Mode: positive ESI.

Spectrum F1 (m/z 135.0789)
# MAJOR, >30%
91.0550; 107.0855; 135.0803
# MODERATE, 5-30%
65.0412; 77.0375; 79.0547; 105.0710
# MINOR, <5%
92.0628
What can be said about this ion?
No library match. No formula scored well. Fragments with one fitting formula: 107.0855 C8H11+, 91.0550 C7H7+, 79.0547 C6H7+. Often a marker: 91.0550 (benzyl or tropylium); isomers are possible. tR 0.7 min.

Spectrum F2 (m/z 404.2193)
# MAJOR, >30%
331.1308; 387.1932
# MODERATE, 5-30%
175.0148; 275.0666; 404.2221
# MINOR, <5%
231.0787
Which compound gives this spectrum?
Likely metal adduct ion. tR 0.7 min.

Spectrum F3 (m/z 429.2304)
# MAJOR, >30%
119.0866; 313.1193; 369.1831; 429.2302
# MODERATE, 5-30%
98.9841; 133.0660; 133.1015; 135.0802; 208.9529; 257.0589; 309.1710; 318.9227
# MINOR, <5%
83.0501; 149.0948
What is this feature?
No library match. No formula scored well. Fragments with one fitting formula: 133.1015 C10H13+, 119.0866 C9H11+, 83.0501 C5H7O+. tR 0.7 min.

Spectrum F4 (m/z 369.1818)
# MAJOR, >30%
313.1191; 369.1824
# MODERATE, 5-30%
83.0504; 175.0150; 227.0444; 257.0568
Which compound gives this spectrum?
Best ion formula, uncertain: C21H25N2O4+. tR 0.8 min.
Peak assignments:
369.1824: C21H25N2O4+ precursor
313.1191: C17H17N2O4+ (loss of C4H8)
257.0568: C13H9N2O4+ (loss of C8H16)
227.0444: C12H7N2O3+ (loss of C9H18O)

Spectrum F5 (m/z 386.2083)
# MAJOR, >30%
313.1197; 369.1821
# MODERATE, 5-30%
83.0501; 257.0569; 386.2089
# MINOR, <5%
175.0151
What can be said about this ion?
Best ion formula, uncertain: C19H33NO5P+. tR 0.8 min.
Peak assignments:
386.2089: C19H33NO5P+ precursor
369.1821: C19H30O5P+ (loss of NH3)
313.1197: C15H22O5P+ (loss of C4H11N)
257.0569: C11H14O5P+ (loss of C8H19N)
175.0151: C6H8O4P+
83.0501: C5H7O+

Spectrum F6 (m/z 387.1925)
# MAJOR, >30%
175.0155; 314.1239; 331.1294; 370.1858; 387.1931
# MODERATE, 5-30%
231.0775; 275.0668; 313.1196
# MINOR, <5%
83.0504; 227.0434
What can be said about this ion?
Best ion formula, uncertain: C21H27N2O5+. This scan alone may not settle the call. tR 0.8 min.

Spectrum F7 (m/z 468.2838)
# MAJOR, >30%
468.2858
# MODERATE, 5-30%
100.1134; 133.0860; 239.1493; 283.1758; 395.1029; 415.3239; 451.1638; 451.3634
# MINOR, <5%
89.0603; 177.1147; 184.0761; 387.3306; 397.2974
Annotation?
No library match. No formula scored well. Fragments with one fitting formula: 89.0603 C4H9O2+. Often a marker: 89.0603 (polyethylene glycol unit); isomers are possible. tR 0.8 min.

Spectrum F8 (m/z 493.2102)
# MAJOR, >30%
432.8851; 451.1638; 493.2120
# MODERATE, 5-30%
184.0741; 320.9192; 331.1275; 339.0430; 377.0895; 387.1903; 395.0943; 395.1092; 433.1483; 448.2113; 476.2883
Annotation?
Best ion formula, uncertain: C22H39O8P2+. Another ion of the same compound would help confirm this. tR 0.8 min.

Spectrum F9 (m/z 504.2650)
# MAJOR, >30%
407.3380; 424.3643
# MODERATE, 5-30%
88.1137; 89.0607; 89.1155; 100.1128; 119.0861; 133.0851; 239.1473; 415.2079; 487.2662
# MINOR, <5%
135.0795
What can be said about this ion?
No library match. No formula scored well. Fragments with one fitting formula: 119.0861 C9H11+, 100.1128 C6H14N+, 89.0607 C4H9O2+. tR 0.8 min.

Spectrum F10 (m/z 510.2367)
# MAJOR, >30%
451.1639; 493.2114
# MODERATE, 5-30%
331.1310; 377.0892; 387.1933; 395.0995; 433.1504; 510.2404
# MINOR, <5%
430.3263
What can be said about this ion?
Ion C22H42NO8P2+, likely [M+NH4]+ of C22H38O8P2; structure open. tR 0.8 min.
Peak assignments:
510.2404: C22H42NO8P2+ precursor
493.2114: C22H39O8P2+ (loss of NH3)
451.1639: C19H33O8P2+ (loss of C3H9N)

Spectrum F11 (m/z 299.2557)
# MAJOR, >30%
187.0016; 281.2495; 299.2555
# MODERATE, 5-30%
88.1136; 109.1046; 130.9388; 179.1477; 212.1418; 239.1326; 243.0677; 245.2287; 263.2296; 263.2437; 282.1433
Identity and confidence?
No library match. No formula scored well. tR 0.9 min.

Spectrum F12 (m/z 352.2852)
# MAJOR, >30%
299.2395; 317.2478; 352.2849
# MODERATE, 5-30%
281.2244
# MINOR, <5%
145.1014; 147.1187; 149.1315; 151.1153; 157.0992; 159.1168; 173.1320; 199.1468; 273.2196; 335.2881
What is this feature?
Composition C21H38NO3+; not identified further. This scan alone may not settle the call. tR 0.9 min.

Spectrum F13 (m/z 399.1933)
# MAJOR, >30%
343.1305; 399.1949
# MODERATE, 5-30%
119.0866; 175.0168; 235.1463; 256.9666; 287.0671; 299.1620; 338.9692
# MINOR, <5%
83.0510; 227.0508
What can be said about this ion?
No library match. No formula scored well. Losses from the precursor: C4H8 to 343.1305. Fragments with one fitting formula: 119.0866 C9H11+. tR 0.9 min.

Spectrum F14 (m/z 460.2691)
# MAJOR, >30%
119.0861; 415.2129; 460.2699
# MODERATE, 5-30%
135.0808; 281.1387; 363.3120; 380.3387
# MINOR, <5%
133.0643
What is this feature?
Best ion formula, uncertain: C26H38NO6+. tR 0.9 min.
Peak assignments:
460.2699: C26H38NO6+ precursor
415.2129: C24H31O6+ (loss of C2H7N)
281.1387: C15H21O5+ (loss of C11H17NO)
135.0808: C9H11O+
133.0643: C9H9O+
119.0861: C9H11+

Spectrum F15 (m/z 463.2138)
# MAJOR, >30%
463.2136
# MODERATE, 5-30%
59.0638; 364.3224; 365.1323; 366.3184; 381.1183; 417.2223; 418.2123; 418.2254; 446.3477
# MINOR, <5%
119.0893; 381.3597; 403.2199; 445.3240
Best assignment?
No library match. No formula scored well. tR 0.9 min.

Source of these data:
Species: Rattus norvegicus
Treatment: 8 weeks exercise training
Sex: Female
Strain: high responder to training (HRT)
Material: plasma
Method: RP LC-QTOF
Time: 106 week of age
Study: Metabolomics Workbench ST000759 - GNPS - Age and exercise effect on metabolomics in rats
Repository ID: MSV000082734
